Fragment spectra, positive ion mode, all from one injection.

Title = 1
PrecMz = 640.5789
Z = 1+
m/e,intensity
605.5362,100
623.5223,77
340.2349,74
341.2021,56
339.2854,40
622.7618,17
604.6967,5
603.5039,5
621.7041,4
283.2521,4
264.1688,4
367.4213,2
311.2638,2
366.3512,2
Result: Best ion formula, uncertain: C39H76NO5+. The selected precursor is its M+2 isotope peak. Elutes at 1421 s.

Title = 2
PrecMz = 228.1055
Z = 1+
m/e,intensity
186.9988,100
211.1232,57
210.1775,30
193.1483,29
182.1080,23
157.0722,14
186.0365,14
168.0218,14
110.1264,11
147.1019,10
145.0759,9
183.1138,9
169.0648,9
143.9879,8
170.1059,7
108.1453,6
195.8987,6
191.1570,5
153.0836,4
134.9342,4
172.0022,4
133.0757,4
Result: No formula scored well. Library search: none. Elutes at 1593 s.

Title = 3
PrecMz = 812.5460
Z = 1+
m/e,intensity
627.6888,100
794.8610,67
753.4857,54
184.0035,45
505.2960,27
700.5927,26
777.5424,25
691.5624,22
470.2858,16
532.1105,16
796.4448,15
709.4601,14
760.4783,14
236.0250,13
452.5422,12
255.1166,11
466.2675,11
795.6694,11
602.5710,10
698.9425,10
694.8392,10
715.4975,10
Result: Best ion formula, uncertain: C44H79NO10P+. Much of the strong signal is not assigned to this ion. Elutes at 824 s.

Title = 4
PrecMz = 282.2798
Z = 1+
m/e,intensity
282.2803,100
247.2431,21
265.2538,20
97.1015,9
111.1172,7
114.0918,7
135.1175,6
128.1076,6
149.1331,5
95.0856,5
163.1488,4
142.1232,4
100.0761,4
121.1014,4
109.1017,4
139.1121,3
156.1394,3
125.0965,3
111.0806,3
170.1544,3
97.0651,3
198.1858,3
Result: Tentatively the lipid FA 18:1 amide (C18H35NO, [M+H]+). Elutes at 1000 s.
Peaks:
- 95.0856 C7H11+
- 97.0651 C6H9O+
- 97.1015 C7H13+
- 100.0761 C5H10NO+
- 109.1017 C8H13+
- 111.0806 C7H11O+
- 111.1172 C8H15+
- 114.0918 C6H12NO+
- 121.1014 C9H13+
- 125.0965 C8H13O+
- 128.1076 C7H14NO+
- 135.1175 C10H15+
- 139.1121 C9H15O+
- 142.1232 C8H16NO+
- 149.1331 C11H17+
- 156.1394 C9H18NO+
- 170.1544 C10H20NO+
- 198.1858 C12H24NO+ (loss of C6H12)
- 247.2431 C18H31+ (loss of H2O + NH3)
- 265.2538 C18H33O+ (loss of NH3)
- 282.2803 precursor

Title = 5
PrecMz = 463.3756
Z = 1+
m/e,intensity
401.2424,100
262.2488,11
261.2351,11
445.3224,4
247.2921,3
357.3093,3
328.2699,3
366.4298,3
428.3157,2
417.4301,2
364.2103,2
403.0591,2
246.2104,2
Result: Best ion formula, uncertain: C24H51N2O6+. This ion alone may not settle the call. Much of the strong signal is not assigned to this ion. Elutes at 494 s.

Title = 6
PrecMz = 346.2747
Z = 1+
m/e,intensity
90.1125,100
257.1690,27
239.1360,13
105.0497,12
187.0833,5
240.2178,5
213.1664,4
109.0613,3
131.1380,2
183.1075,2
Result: Best ion formula, uncertain: C22H36NO2+. This scan alone may not settle the call. Much of the strong signal is not assigned to this ion. Elutes at 450 s.

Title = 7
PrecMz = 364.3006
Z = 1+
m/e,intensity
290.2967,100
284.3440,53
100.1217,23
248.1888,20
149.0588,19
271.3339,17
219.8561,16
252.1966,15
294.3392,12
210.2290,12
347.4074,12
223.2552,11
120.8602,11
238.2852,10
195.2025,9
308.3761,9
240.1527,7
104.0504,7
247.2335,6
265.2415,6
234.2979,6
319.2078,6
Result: Losses from the precursor: SO3 to 284.3440. Fragments with one fitting formula: 104.0504 C7H6N+. No formula scored well. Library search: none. Elutes at 899 s.

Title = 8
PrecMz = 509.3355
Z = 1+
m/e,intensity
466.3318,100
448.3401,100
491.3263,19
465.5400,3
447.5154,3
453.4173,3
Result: Losses from the precursor: H2O to 491.3263. Tentative formulas, best first: C24H50N2O7P+ (score 0.81, explains 83%). Top candidate: [M+H]+ of C24H49N2O7P. If C24H50N2O7P+: assigned ions: 491.3263 C24H48N2O6P+, 466.3318 C23H49NO6P+. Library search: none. Elutes at 500 s.

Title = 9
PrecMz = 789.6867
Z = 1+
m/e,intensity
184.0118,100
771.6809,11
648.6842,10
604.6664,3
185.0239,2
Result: Best ion formula, uncertain: C45H94N2O6P+. Elutes at 1446 s.

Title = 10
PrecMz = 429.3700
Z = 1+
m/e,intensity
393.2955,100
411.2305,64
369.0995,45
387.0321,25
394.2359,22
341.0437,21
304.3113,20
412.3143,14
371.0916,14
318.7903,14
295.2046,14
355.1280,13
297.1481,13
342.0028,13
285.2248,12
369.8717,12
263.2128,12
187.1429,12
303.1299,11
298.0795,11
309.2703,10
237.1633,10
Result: Best ion formula, uncertain: C24H49N2O4+. This ion alone may not settle the call. Much of the strong signal is not assigned to this ion. Elutes at 734 s.

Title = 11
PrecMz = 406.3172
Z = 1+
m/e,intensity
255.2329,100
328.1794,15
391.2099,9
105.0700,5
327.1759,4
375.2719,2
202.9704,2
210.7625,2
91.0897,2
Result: Tentative formulas, best first: C21H44NO6+ (score 0.20, explains 35%). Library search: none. Elutes at 536 s.

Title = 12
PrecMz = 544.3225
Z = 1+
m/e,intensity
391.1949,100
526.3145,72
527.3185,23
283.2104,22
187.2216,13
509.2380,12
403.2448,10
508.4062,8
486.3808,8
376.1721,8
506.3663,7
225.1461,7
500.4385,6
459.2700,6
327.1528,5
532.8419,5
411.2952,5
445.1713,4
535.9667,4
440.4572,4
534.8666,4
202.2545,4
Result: No formula scored well. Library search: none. Elutes at 537 s.

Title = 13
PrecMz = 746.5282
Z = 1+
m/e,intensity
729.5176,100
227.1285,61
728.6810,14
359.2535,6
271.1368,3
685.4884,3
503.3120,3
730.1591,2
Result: Best ion formula, uncertain: C36H76NO14+. This scan alone may not settle the call. Elutes at 370 s.

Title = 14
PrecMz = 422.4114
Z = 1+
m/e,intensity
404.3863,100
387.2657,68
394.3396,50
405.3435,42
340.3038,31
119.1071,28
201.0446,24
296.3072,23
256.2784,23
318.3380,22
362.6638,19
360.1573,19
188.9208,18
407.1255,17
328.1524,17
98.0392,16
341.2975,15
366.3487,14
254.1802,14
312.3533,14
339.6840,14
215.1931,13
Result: Losses from the precursor: C4H8 to 366.3487. Fragments with one fitting formula: 119.1071 C6H15O2+. No formula scored well. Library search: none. Elutes at 784 s.

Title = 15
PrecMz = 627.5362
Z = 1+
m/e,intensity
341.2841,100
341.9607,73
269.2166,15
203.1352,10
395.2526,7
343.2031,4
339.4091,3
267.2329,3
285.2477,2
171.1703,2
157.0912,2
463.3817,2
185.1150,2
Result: Best ion formula, uncertain: C41H71O4+. Elutes at 1288 s.
Peaks:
- 341.2841 C24H37O+

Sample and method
Species: Homo sapiens
Instrument: LTQ Orbitrap Velos
Strain: HEK293T-ACE2
Material: cells
Treatment: mock infection
Project: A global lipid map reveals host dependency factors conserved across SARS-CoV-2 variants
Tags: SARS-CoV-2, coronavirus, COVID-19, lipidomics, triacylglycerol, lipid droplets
